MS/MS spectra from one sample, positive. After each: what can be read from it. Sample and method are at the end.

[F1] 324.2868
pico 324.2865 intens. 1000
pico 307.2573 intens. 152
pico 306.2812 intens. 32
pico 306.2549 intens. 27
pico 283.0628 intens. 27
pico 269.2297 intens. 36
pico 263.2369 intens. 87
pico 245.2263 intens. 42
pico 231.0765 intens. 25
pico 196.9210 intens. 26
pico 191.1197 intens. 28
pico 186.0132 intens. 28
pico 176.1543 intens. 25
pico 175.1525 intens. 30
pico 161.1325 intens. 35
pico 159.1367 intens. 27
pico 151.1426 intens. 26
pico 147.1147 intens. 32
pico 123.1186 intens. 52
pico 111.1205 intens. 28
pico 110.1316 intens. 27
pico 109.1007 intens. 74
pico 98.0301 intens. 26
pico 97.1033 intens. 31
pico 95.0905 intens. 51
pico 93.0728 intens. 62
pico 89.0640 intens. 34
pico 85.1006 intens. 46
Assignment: Best ion formula, uncertain: C20H38NO2+. Eluted at 4.9 min.

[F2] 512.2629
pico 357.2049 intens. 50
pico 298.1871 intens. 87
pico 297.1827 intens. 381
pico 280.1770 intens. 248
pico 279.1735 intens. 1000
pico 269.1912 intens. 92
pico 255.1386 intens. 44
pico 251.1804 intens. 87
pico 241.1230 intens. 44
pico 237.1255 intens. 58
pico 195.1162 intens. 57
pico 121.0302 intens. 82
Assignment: Best ion formula, uncertain: C29H38NO7+. Eluted at 5.1 min.
Peaks: 357.2049 C22H29O4+ (loss of C7H9NO3); 297.1827 C20H25O2+; 279.1735 C20H23O+; 269.1912 C19H25O+; 255.1386 C17H19O2+; 251.1804 C19H23+; 241.1230 C16H17O2+; 237.1255 C17H17O+; 195.1162 C15H15+

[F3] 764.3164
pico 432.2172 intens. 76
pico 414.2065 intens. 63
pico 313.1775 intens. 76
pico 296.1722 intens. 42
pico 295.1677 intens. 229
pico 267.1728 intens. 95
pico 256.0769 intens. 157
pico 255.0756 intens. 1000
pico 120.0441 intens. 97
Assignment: Best ion formula, uncertain: C43H46N3O10+. Eluted at 5.1 min.
Peaks: 255.0756 C14H11N2O3+; 120.0441 C7H6NO+

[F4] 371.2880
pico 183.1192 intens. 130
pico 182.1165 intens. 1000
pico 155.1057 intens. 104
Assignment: Best ion formula, uncertain: C20H39N2O4+. Eluted at 5.4 min.
Peaks: 182.1165 C10H16NO2+ (loss of C10H23NO2); 155.1057 C9H15O2+

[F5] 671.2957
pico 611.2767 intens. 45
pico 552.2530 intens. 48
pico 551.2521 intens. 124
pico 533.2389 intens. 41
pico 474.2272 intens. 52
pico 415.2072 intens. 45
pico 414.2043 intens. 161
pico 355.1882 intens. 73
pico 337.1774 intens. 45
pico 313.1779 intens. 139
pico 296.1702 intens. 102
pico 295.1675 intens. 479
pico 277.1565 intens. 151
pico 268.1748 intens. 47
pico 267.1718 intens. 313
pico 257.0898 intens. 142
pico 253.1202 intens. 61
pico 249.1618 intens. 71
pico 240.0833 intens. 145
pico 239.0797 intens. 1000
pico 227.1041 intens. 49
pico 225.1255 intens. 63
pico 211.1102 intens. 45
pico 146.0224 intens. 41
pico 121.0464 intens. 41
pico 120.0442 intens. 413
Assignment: Ion C38H43N2O9+, likely [M+H]+ of C38H42N2O9; structure open. Eluted at 5.8 min.
Peaks: 611.2767 C36H39N2O7+ (loss of C2H4O2); 551.2521 C34H35N2O5+ (loss of C4H8O4); 533.2389 C34H33N2O4+ (loss of C4H10O5); 474.2272 C29H32NO5+ (loss of C9H11NO4); 414.2043 C27H28NO3+; 257.0898 C14H13N2O3+; 239.0797 C14H11N2O2+; 211.1102 C15H15O+; 120.0442 C7H6NO+
Chance of each structure for C38H42N2O9 [M+H]+: 7% CC(=O)OCC1=CC2C(=O)C3(C=C(C)C(OC(C)=O)C3(O)C1OC(=O)c1ccccc1NC(=O)c1ccccc1N)C(C)CC1C2C1(C)C; 4% CC(=O)OCC1=CC2C(=O)C3(C=C(C)C(OC(=O)c4ccccc4NC(=O)c4ccccc4N)C3(O)C1OC(C)=O)C(C)CC1C2C1(C)C; 89% something else

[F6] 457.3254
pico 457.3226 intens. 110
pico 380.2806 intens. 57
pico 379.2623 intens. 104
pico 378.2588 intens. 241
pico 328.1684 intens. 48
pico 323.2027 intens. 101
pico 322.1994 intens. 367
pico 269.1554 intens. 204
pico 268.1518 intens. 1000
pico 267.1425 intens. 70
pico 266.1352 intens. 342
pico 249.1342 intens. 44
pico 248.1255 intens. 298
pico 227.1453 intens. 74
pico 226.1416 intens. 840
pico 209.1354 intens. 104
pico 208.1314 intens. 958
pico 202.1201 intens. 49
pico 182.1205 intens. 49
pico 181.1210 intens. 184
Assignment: Ion C24H45N2O6+, likely [M+NH4]+ of C24H41NO6; structure open. Eluted at 5.8 min.
Peaks: 457.3226 C24H45N2O6+ (precursor); 380.2806 C22H38NO4+ (loss of C2H7NO2); 378.2588 C22H36NO4+ (loss of C2H9NO2); 268.1518 C14H22NO4+ (loss of C10H23NO2); 249.1342 C11H21O6+; 226.1416 C12H20NO3+; 208.1314 C12H18NO2+; 181.1210 C11H17O2+

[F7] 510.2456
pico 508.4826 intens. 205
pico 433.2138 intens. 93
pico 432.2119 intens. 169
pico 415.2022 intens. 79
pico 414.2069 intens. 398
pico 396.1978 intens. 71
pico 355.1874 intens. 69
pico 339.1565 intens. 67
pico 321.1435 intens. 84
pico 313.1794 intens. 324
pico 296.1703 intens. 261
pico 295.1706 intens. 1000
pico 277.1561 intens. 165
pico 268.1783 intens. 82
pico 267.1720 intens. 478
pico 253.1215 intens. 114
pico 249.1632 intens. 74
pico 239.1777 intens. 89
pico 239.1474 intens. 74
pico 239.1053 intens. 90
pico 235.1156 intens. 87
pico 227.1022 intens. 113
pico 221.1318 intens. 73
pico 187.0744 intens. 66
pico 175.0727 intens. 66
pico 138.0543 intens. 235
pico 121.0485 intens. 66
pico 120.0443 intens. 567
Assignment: Ion C29H36NO7+, likely [M+H]+ of C29H35NO7; structure open. Class: Prenol lipids. This scan alone may not settle the call. Eluted at 5.8 min.
Peaks: 414.2069 C27H28NO3+ (loss of C2H8O4); 355.1874 C22H27O4+ (loss of C7H9NO3); 339.1565 C21H23O4+ (loss of C8H13NO3); 313.1794 C20H25O3+ (loss of C9H11NO4); 296.1703 C12H26NO7+; 295.1706 C20H23O2+; 277.1561 C20H21O+; 267.1720 C19H23O+; 253.1215 C17H17O2+; 249.1632 C19H21+; 239.1777 C18H23+; 239.1474 C10H23O6+; 239.1053 C16H15O2+; 235.1156 C10H19O6+; 221.1318 C17H17+; 187.0744 C12H11O2+; 138.0543 C7H8NO2+; 120.0443 C7H6NO+

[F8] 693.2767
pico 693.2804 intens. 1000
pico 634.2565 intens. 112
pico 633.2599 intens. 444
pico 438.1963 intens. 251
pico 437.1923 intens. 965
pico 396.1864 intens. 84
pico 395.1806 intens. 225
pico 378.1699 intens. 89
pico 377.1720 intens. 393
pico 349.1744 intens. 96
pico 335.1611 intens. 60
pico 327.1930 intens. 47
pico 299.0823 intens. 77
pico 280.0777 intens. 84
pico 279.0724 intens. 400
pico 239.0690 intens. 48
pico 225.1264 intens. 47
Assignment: Ion C38H42N2NaO9+, likely [M+Na]+ of C38H42N2O9; structure open. Class: Prenol lipids. Another ion of the same compound would help confirm this. Eluted at 5.9 min.

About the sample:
Organism: Euphorbia milii
Acquired on: Maxis II q-TOF
Preparation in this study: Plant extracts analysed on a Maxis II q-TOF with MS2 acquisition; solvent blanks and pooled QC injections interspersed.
Material: stem
Title: Various plant parts
